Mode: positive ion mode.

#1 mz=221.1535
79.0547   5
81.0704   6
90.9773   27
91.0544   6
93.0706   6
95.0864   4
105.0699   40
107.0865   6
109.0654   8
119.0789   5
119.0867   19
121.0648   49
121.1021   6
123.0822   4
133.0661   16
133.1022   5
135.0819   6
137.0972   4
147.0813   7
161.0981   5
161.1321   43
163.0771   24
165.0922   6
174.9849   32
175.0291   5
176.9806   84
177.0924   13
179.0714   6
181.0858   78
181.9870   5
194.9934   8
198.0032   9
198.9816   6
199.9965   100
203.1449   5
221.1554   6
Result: Tentative composition C14H21O2+. Much of the strong signal is not assigned to this ion. tR 182 s.

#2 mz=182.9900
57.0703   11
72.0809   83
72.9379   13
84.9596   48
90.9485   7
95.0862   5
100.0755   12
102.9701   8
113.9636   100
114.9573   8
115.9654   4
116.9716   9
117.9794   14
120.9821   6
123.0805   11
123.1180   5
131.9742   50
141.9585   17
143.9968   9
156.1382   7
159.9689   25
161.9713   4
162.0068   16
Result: Likely inorganic or metal-containing ion. (p = 0.80). tR 182 s.

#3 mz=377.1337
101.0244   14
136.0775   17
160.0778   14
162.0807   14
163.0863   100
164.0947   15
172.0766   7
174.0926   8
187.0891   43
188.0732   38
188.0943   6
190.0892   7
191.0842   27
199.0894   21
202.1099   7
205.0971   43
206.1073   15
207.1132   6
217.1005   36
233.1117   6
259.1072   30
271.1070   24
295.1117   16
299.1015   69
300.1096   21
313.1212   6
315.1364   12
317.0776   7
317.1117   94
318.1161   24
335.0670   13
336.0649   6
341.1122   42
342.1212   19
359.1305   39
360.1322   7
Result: Likely calcium adduct ion: CaC18H27NO3S+. (p = 0.67). tR 177 s.

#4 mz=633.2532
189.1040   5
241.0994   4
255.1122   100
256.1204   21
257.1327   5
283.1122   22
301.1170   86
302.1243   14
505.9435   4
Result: The ion is C32H41O13+. Another ion of the same compound would help confirm this. Much of the strong signal is not assigned to this ion. tR 180 s.

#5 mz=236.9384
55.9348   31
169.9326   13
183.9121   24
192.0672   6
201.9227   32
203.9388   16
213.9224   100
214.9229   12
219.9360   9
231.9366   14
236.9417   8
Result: Likely inorganic or metal-containing ion. (p = 0.80). tR 183 s.

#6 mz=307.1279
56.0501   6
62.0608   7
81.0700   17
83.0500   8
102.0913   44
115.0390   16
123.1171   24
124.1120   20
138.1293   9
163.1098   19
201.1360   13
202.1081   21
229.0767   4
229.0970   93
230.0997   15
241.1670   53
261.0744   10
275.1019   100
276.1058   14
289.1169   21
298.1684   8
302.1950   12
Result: Ion C15H19N2O5+, likely [M+H]+ of C15H18N2O5; structure open. This scan alone may not settle the call. (p = 0.79). tR 186 s.
Annotated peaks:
  56.0501 C3H6N+
  62.0608 C2H8NO+
  81.0700 C6H9+
  83.0500 C5H7O+
  102.0913 C5H12NO+
  115.0390 C5H7O3+ (loss of C10H12N2O2)
  123.1171 C9H15+ (loss of C6H4N2O5)
  124.1120 C8H14N+ (loss of C7H5NO5)
  202.1081 C9H16NO4+ (loss of C6H3NO)
  229.0970 C13H13N2O2+ (loss of C2H6O3)
  261.0744 C14H13O5+ (loss of CH6N2)
  275.1019 C14H15N2O4+ (loss of CH4O)
  289.1169 C15H17N2O4+ (loss of H2O)

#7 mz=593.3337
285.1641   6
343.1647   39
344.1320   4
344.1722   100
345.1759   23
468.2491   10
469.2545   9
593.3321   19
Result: Ion C33H45N4O6+, likely [M+H]+ of C33H44N4O6; structure open. Class: Tetrapyrroles and derivatives. (p = 0.74). tR 188 s.
Structure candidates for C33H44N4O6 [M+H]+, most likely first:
  CCC1=C(C)C(Cc2[nH]c(C=C3N=C(CC4NC(=O)C(C)C4CC)C(C)=C3CCC(=O)O)c(CCC(=O)O)c2C)NC1=O (in silico), p=16%
  not listed, p=84%
Annotated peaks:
  285.1641 C22H21+
  343.1647 C19H23N2O4+
  344.1722 C19H24N2O4+•
  468.2491 C26H34N3O5+ (loss of C7H11NO)
  593.3321 precursor

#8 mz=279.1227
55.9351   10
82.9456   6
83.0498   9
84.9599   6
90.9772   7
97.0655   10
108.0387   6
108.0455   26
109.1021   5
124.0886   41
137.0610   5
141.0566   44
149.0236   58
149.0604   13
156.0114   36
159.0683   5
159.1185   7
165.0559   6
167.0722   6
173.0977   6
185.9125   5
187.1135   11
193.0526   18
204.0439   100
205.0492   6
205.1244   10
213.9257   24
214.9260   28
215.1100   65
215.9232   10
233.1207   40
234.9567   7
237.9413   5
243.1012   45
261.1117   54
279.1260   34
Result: Neutral losses: H2O to 261.1117, 2 H2O to 243.1012. Fragments with one fitting formula: 97.0655 C6H9O+, 83.0498 C5H7O+. tR 189 s.

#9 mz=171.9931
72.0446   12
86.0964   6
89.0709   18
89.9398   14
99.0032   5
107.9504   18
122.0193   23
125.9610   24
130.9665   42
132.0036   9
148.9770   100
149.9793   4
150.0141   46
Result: Likely inorganic or metal-containing ion. (p = 0.80). tR 187 s.

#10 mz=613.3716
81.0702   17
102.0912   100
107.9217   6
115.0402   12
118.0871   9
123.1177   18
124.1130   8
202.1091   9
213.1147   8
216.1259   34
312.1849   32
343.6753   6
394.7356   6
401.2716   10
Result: Fragments with one fitting formula: 124.1130 C8H14N+, 123.1177 C9H15+, 118.0871 C5H12NO2+, 81.0702 C6H9+. tR 187 s.

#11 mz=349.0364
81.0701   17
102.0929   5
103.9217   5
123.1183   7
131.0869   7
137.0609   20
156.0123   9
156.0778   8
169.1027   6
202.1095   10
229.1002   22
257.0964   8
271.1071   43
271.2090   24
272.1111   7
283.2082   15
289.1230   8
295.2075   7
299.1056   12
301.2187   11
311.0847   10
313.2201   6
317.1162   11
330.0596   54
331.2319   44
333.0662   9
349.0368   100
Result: Tentative composition C12H14KN4O4S+. This scan alone may not settle the call. Much of the strong signal is not assigned to this ion. tR 178 s.

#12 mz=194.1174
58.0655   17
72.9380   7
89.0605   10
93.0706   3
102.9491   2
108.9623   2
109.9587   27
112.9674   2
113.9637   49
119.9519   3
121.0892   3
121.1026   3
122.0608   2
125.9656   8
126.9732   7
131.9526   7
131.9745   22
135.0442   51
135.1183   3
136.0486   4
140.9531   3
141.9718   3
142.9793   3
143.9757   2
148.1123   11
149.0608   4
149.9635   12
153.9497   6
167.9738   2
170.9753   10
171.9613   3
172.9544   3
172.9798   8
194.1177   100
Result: Tentative composition C11H16NO2+. tR 181 s.

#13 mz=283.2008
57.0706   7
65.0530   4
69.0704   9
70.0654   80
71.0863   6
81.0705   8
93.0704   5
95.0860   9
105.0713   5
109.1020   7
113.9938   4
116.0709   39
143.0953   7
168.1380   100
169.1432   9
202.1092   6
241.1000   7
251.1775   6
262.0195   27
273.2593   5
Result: Fragments with one fitting formula: 116.0709 C5H10NO2+, 109.1020 C8H13+, 95.0860 C7H11+, 93.0704 C7H9+, 81.0705 C6H9+, 71.0863 C5H11+, 70.0654 C4H8N+, 69.0704 C5H9+, 57.0706 C4H9+. Possible markers: 70.0654 (proline immonium). Tentative formulas, best first: C15H27N2O3+ (65% of fragment height). tR 183 s.

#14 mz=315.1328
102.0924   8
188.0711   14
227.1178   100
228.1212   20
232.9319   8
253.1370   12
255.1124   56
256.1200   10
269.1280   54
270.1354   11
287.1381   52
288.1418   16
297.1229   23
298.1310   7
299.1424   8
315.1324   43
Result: Ion C17H19N2O4+, likely [M+H]+ of C17H18N2O4; structure open. (p = 0.79). tR 186 s.
Structure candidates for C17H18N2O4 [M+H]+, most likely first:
  C=CC1=C(C)C(=O)NC1=Cc1[nH]c(C=O)c(CCC(=O)O)c1C, p=27%
  C=CC1=C(C)C(=Cc2[nH]c(C=O)c(CCC(=O)O)c2C)NC1=O, p=6%
  not listed, p=67%
Annotated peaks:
  188.0711 C11H10NO2+ (loss of C6H9NO2)
  227.1178 C14H15N2O+ (loss of C3H4O3)
  255.1124 C15H15N2O2+ (loss of C2H4O2)
  269.1280 C16H17N2O2+ (loss of CH2O2)
  270.1354 C16H18N2O2+•
  287.1381 C16H19N2O3+ (loss of CO)
  297.1229 C17H17N2O3+ (loss of H2O)
  315.1324 precursor

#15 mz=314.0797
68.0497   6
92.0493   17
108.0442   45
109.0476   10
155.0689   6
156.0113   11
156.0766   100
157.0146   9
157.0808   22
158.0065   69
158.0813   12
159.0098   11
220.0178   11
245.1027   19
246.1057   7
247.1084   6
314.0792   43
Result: Fragments with one fitting formula: 92.0493 C6H6N+, 68.0497 C4H6N+. Tentative formulas, best first: C12H16N3O5S+ (81% of fragment height). tR 178 s.

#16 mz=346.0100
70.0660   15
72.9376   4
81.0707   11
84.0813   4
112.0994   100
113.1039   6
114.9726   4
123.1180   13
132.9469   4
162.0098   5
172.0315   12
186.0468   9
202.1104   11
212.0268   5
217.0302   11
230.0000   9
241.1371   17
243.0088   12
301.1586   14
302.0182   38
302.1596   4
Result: Likely metal adduct ion. (p = 0.58). tR 180 s.

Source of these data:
Organism: Homo sapiens
Instrument: Q Exactive
Preparation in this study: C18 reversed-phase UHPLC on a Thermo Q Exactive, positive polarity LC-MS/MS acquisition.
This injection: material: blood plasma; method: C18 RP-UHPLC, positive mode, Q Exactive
Dataset: ONR HumanStudy
